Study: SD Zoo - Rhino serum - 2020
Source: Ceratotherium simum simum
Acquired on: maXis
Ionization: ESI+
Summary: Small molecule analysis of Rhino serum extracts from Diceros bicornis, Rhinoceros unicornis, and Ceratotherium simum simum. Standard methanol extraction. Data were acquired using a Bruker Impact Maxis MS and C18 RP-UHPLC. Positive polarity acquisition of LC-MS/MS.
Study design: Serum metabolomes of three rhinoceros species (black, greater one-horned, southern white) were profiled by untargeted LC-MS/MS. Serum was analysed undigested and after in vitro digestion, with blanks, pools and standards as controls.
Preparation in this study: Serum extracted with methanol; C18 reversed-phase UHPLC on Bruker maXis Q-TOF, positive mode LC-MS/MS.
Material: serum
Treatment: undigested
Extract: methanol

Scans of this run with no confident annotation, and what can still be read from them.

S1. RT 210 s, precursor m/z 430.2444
430.245 10 C21H36NO8+ precursor
242.138 5 C12H20NO4+
217.126 11
216.123 100 C10H18NO4+
176.091 6 C7H14NO4+
160.073 3
159.066 40 C7H11O4+ from *CCOC(=O)CCC(=O)OC
156.068 2
123.117 13 C9H15+
115.039 15 C5H7O3+ from *C(=O)CCC(=O)OC
102.093 8
99.045 9 C5H7O2+
84.081 4
81.073 5
Annotation: Likely COC(=O)CCC(=O)OCCN1C(C)(C)CC(OC(=O)CCC(=O)OC)CC1(C)C (C21H35NO8, [M+H]+). Class: Carboxylic acids and derivatives. Estimated probability 0.78.
Possible structures for C21H35NO8 [M+H]+ (probability): COC(=O)CCC(=O)OCCN1C(C)(C)CC(OC(=O)CCC(=O)OC)CC1(C)C 78%; none of these 22%

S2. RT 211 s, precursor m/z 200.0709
200.070 7 C12H10NO2+ precursor
183.062 22
182.061 87 C12H8NO+ loss of H2O
176.979 7
158.969 8
156.976 6
155.066 24
154.066 100 C11H8N+ loss of CH2O2
146.061 34 C9H8NO+ loss of C3H2O
145.068 6
128.050 56 C9H6N+ from *c1ccc2ccccc2n1
123.084 7
122.950 5
Annotation: Likely 3-quinolin-2-ylprop-2-enoic acid, O=C(O)C=Cc1ccc2ccccc2n1 (C12H9NO2, [M+H]+). Estimated probability 0.73.
Possible structures for C12H9NO2 [M+H]+ (probability): 3-quinolin-2-ylprop-2-enoic acid, O=C(O)C=Cc1ccc2ccccc2n1 73%; none of these 27%

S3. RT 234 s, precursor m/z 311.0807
311.080 16 C12H15N4O4S+ precursor
246.106 1
245.103 11 C12H13N4O2+ loss of H2O2S
236.033 1
230.079 4
218.022 8 C6H8N3O4S+ from *S(=O)(=O)Nc1cc(OC)nc(OC)n1
173.058 7
158.008 1
157.080 7
157.049 2
157.014 2
156.077 100 C6H10N3O2+ from *Nc1cc(OC)nc(OC)n1
156.011 36 C6H6NO2S+ from *S(=O)(=O)c1ccc(N)cc1
155.068 6
154.061 10 C6H8N3O2+ from *Nc1cc(OC)nc(OC)n1
141.053 4
127.050 3
126.067 1
110.061 2
109.048 3
108.045 36 C6H6NO+
93.055 1
92.050 15 C6H6N+ from *c1ccc(N)cc1
65.041 1
Annotation: Likely Sulfadimethoxine, COc1cc(NS(=O)(=O)c2ccc(N)cc2)nc(OC)n1 (C12H14N4O4S, [M+H]+). Class: Benzene and substituted derivatives. Estimated probability 0.79.
Possible structures for C12H14N4O4S [M+H]+ (probability): Sulfadimethoxine, COc1cc(NS(=O)(=O)c2ccc(N)cc2)nc(OC)n1 79%; sulphamoprine, COc1cc(OC)nc(NS(=O)(=O)c2ccc(N)cc2)n1 9%; Sulfadoxine, COc1ncnc(NS(=O)(=O)c2ccc(N)cc2)c1OC 5%; none of these 7%

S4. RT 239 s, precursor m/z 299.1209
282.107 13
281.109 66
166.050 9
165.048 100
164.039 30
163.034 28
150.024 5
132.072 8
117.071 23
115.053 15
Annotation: Fragments with one fitting formula: 117.071 C9H9+. Ranked ion formulas (unconfirmed): C19H20ClO+ (62% of fragment height).

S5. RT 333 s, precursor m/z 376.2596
376.260 100 C21H34N3O3+ precursor
359.248 1
358.250 3 C21H32N3O2+ loss of H2O
343.224 1
304.189 1
303.189 7
302.187 35 C17H24N3O2+ loss of C4H10O
294.190 3
293.187 16 C16H25N2O3+ loss of C5H9N
292.202 30 C16H26N3O2+ from *Nc1cc(NC(=O)C(C)(C)C)cc(NC(=O)C(C)(C)C)c1
276.180 2
275.176 12 C16H23N2O2+ from *c1cc(NC(=O)C(C)(C)C)cc(NC(=O)C(C)(C)C)c1
274.192 1
260.153 1
220.117 1
219.112 3 C12H15N2O2+
218.129 9 C12H16N3O+
210.129 3
209.129 21 C11H17N2O2+
208.144 6 C11H18N3O+
191.118 1
126.055 2 C6H8NO2+
125.072 2 C6H9N2O+
Annotation: Likely CC(C)(C)C(=O)Nc1cc(NC(=O)C(C)(C)C)cc(NC(=O)C(C)(C)C)c1 (C21H33N3O3, [M+H]+). Class: Benzene and substituted derivatives. Estimated probability 0.71.
Possible structures for C21H33N3O3 [M+H]+ (probability): CC(C)(C)C(=O)Nc1cc(NC(=O)C(C)(C)C)cc(NC(=O)C(C)(C)C)c1 71%; none of these 29%

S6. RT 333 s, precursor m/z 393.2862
378.268 3
377.264 24
376.260 100 C21H34N3O3+ loss of NH3
358.250 3
304.191 1
303.190 3
302.185 14
294.193 1
293.188 9 C16H25N2O3+
292.202 14 C16H26N3O2+
275.178 3
219.111 1
218.127 1
210.112 2
209.129 6 C11H17N2O2+
208.148 1
Annotation: [M+NH4]+ of C21H33N3O3; best candidate, uncertain: CC(C)(C)C(=O)Nc1cc(NC(=O)C(C)(C)C)cc(NC(=O)C(C)(C)C)c1. Class: Benzene and substituted derivatives. Estimated probability 0.67.
Possible structures for C21H33N3O3 [M+NH4]+ (probability): CC(C)(C)C(=O)Nc1cc(NC(=O)C(C)(C)C)cc(NC(=O)C(C)(C)C)c1 67%; N-[3,5-bis(2-methylbutanoylamino)phenyl]-2-methylbutanamide, CCC(C)C(=O)Nc1cc(NC(=O)C(C)CC)cc(NC(=O)C(C)CC)c1 5%; none of these 28%

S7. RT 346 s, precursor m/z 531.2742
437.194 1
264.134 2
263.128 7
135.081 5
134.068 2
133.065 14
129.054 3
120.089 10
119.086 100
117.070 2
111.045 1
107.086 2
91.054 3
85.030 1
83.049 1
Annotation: Ranked ion formulas (unconfirmed): C29H40KN4O3+ (97% of fragment height). The first would be C29H40N4O3 as [M+K]+. If C29H40KN4O3+: peaks explained: 135.081 C9H11O+, 133.065 C9H9O+, 119.086 C9H11+.

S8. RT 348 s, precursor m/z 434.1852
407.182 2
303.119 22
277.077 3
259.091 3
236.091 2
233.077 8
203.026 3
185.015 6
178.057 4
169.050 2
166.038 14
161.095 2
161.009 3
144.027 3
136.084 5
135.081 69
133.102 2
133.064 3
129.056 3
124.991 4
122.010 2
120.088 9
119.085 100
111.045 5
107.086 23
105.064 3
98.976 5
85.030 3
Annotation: Fragments with one fitting formula: 135.081 C9H11O+, 119.085 C9H11+, 107.086 C8H11+.

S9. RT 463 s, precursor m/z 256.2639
256.265 100 C16H34NO+ precursor
201.047 4
139.074 5
137.092 5
102.093 6 C5H12NO+
88.076 10 C4H10NO+
Annotation: Likely formula C16H33NO ([M+H]+, ion C16H34NO+). Estimated probability 0.88.
Possible structures for C16H33NO [M+H]+ (probability): Palmitamide, CCCCCCCCCCCCCCCC(N)=O 34%; N-tetradecylacetamide, CCCCCCCCCCCCCCNC(C)=O 6%; N-(12-methyltridecyl)acetamide, CC(=O)NCCCCCCCCCCCC(C)C 5%; none of these 55%

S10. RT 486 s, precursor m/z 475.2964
473.345 5
473.256 4
419.239 6
364.175 24
363.173 88 C20H28O4P+
309.116 5
308.111 17
307.109 86 C16H20O4P+
269.058 8
252.051 15
251.045 100
210.134 4
123.042 4
Annotation: Likely formula C28H43O4P ([M+H]+, ion C28H44O4P+). A better scan would help confirm this. Estimated probability 0.82.
Possible structures for C28H43O4P [M+H]+ (probability): bis(2,4-ditert-butylphenyl) hydrogen phosphate, CC(C)(C)c1ccc(OP(=O)(O)Oc2ccc(C(C)(C)C)cc2C(C)(C)C)c(C(C)(C)C)c1 36%; bis(2,6-ditert-butylphenyl) hydrogen phosphate, CC(C)(C)c1cccc(C(C)(C)C)c1OP(=O)(O)Oc1c(C(C)(C)C)cccc1C(C)(C)C 5%; bis(4-tert-butylphenyl) 2-ethylhexyl phosphate, CCCCC(CC)COP(=O)(Oc1ccc(C(C)(C)C)cc1)Oc1ccc(C(C)(C)C)cc1 3%; CC(C)(C)CC(C)(C)c1ccc(OP(=O)(O)Oc2ccc(C(C)(C)CC(C)(C)C)cc2)cc1 3%; none of these 53%

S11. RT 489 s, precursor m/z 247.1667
165.113 7 C8H13N4+ loss of C4H6N2
149.092 5
148.086 22
125.091 8
124.087 100 C6H10N3+
107.062 13
Annotation: Tentative composition C12H19N6+. This spectrum alone may not be enough to confirm it. Estimated probability 0.63.

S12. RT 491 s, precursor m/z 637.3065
637.306 32 C33H51O8P2+ precursor
583.252 8
582.246 31
581.243 100 C29H43O8P2+ loss of C4H8
581.161 3
526.186 12
525.181 49 C25H35O8P2+
519.263 3
470.129 3
469.124 10
394.088 9
393.088 35 C15H23O8P2+
367.169 3
355.031 3
337.024 42 C11H15O8P2+
295.157 3
295.116 3
260.993 3
239.049 7
237.108 2
223.095 3
209.083 4
179.105 3
163.015 2
160.084 2
147.118 11 C11H15+
141.070 3
123.043 3
Annotation: Tentative composition C33H51O8P2+. Estimated probability 0.58.
Possible structures for C33H50O8P2 [M+H]+ (probability): CC(C)(C)c1ccc(OP2(=O)OCC3(CO2)COP(=O)(Oc2ccc(C(C)(C)C)cc2C(C)(C)C)OC3)c(C(C)(C)C)c1 47%; none of these 53%

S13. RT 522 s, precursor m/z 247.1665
189.116 6
165.114 11 C8H13N4+ loss of C4H6N2
148.086 33 C8H10N3+ loss of C4H9N3
125.090 10
124.087 100 C6H10N3+
107.063 12
83.060 5 C4H7N2+
Annotation: Tentative composition C12H19N6+. Estimated probability 0.74.

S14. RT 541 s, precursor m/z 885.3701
885.366 100 C53H59O8P2+ precursor
809.326 5
808.323 21
807.321 37 C47H53O8P2+ loss of C6H6
769.299 7
768.296 22
767.289 52
730.273 3
729.277 6 C41H47O8P2+
691.256 2
690.244 12
689.242 31
651.218 3
650.212 8 C42H36O3P2+•
649.213 25
611.200 4
572.170 3
571.168 7
496.135 2
495.133 9
455.101 7
377.053 9
337.026 3
313.198 3
120.088 6
119.086 62 C9H11+
91.055 9 C7H7+
83.051 3
Annotation: [M+H]+ of C53H58O8P2; best candidate, uncertain: CC(C)(c1ccccc1)c1ccc(OP2(=O)OCC3(CO2)COP(=O)(Oc2ccc(C(C)(C)c4ccccc4)cc2C(C)(C)c2ccccc2)OC3)c(C(C)(C)c2ccccc2)c1. Estimated probability 0.55.
Possible structures for C53H58O8P2 [M+H]+ (probability): CC(C)(c1ccccc1)c1ccc(OP2(=O)OCC3(CO2)COP(=O)(Oc2ccc(C(C)(C)c4ccccc4)cc2C(C)(C)c2ccccc2)OC3)c(C(C)(C)c2ccccc2)c1 55%; none of these 45%

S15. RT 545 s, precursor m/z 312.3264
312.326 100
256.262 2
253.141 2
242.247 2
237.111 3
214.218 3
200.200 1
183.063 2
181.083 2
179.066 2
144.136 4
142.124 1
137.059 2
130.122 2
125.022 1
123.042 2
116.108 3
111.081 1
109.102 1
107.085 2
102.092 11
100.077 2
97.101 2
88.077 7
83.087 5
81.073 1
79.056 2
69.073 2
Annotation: Likely formula C20H41NO ([M+H]+, ion C20H42NO+).

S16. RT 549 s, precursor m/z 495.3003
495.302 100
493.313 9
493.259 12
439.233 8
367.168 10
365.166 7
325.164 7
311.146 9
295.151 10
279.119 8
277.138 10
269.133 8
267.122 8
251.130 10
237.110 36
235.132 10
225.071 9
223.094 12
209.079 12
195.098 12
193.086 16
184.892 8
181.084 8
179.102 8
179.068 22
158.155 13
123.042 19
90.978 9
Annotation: Ion formula C29H45NaO3P+; adduct and structure open. Another ion of the same compound would help confirm this.

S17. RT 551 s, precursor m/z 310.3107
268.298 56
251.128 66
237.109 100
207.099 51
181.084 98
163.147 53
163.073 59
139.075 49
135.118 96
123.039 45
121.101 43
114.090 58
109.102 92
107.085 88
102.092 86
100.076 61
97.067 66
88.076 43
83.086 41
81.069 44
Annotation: Tentative composition C20H40NO+. May be an in-source fragment.

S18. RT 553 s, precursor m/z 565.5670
565.568 8 C36H73N2O2+ precursor
563.395 3
328.338 3
327.336 21 C20H43N2O+
324.143 2
311.314 24
310.312 95 C20H40NO+
309.326 23 C20H41N2+
300.307 4
299.305 24 C18H39N2O+
295.150 5
284.283 5
283.283 17
283.117 3
282.279 100 C18H36NO+
282.230 3
281.294 15 C18H37N2+
279.119 2
267.118 3
249.111 2
223.094 2
197.081 4
195.099 2
184.891 3
181.085 3
165.089 3
137.058 2
123.042 5
Annotation: [M+H]+ of C36H72N2O2; probably N-[2-(hexadecanoylamino)ethyl]octadecanamide, CCCCCCCCCCCCCCCCCC(=O)NCCNC(=O)CCCCCCCCCCCCCCC or a near isomer. Estimated probability 0.72.
Possible structures for C36H72N2O2 [M+H]+ (probability): N-[2-(hexadecanoylamino)ethyl]octadecanamide, CCCCCCCCCCCCCCCCCC(=O)NCCNC(=O)CCCCCCCCCCCCCCC 72%; none of these 28%

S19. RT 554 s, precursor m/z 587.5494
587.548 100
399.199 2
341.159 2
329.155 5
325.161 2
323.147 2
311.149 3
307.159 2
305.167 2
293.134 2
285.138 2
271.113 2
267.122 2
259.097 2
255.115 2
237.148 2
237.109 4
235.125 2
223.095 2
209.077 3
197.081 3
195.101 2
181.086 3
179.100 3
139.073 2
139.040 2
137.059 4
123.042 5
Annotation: Ion formula C36H72N2NaO2+; adduct and structure open. Another ion of the same compound would help confirm this.
